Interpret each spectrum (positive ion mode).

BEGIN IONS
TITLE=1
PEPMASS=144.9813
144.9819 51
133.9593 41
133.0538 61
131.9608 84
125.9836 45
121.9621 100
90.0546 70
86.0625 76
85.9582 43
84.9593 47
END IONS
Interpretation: Reads as inorganic or metal-containing ion. A better scan would help confirm this. (p = 0.54). RT = 36 s

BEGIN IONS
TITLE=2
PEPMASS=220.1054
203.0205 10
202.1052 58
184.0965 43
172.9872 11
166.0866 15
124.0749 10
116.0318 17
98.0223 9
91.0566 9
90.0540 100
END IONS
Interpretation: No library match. No confident formula. Small ions: 124.0749 C7H10NO+, 90.0540 C3H8NO2+. RT = 60 s

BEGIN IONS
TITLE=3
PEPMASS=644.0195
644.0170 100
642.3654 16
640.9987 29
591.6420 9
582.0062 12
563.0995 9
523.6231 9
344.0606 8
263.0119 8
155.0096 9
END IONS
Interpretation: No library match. No confident formula. RT = 137 s

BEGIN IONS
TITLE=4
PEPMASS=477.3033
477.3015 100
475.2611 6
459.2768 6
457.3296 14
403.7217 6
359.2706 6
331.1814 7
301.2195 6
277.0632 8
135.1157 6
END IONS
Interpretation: Tentative composition C22H46NaO9+. This ion alone may not settle the call. RT = 270 s

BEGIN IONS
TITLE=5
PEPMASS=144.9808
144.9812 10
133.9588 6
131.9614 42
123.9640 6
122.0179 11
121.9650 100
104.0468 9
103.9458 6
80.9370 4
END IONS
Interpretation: Reads as inorganic or metal-containing ion. (p = 0.80). RT = 273 s

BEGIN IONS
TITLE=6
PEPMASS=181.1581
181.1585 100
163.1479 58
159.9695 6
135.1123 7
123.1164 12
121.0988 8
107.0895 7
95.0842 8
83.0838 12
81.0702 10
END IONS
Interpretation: Composition C12H21O+; not identified further. A better scan would help confirm this. (p = 0.98). RT = 294 s.
Fragment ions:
  81.0702 = C6H9+
  95.0842 = C7H11+
  123.1164 = C9H15+
  163.1479 = C12H19+
  181.1585 = C12H21O+ (precursor)

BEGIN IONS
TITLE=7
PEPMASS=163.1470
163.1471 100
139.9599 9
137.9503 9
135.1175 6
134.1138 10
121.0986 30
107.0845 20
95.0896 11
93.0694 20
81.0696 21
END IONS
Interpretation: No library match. No confident formula. Losses from the precursor: C3H6 to 121.0986, C4H8 to 107.0845. Small ions: 107.0845 C8H11+, 93.0694 C7H9+, 81.0696 C6H9+. RT = 294 s

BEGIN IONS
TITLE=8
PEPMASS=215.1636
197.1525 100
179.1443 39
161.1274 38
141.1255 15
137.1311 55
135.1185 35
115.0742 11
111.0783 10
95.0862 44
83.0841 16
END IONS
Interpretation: Composition C12H23O3+; not identified further. This ion alone may not settle the call. RT = 311 s

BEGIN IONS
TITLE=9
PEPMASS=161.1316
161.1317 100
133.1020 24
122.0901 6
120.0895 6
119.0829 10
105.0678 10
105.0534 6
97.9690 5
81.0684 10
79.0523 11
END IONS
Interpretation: Tentative composition C12H17+. A better scan would help confirm this. RT = 343 s

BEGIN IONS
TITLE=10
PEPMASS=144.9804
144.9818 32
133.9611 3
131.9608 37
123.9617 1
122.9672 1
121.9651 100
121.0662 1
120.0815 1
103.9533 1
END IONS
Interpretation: Reads as inorganic or metal-containing ion. (p = 0.80). RT = 361 s

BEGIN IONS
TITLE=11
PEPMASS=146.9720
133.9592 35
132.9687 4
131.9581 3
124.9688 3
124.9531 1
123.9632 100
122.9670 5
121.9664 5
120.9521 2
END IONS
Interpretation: Reads as inorganic or metal-containing ion. (p = 0.80). RT = 447 s

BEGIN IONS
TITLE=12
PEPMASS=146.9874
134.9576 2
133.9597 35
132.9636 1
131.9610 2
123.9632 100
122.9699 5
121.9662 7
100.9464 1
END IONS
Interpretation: Reads as inorganic or metal-containing ion. (p = 0.80). RT = 478 s

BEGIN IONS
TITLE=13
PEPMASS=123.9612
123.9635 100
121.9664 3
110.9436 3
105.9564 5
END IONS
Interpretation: Reads as inorganic or metal-containing ion. (p = 0.80). RT = 534 s

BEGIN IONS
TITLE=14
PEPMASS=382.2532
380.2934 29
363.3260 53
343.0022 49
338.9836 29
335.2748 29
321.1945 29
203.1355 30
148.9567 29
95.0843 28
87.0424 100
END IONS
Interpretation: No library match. No confident formula. Small ions: 95.0843 C7H11+. RT = 608 s

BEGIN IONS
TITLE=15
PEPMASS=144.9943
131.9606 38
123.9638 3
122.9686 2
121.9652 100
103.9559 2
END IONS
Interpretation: Reads as inorganic or metal-containing ion. (p = 0.80). RT = 630 s

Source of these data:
Sample origin: Homo sapiens
MS platform: maXis
Study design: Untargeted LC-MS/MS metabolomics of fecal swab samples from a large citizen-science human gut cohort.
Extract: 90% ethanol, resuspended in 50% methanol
Clinical group: healthy
Material: feces
Data set: AmericanGut3K dataset
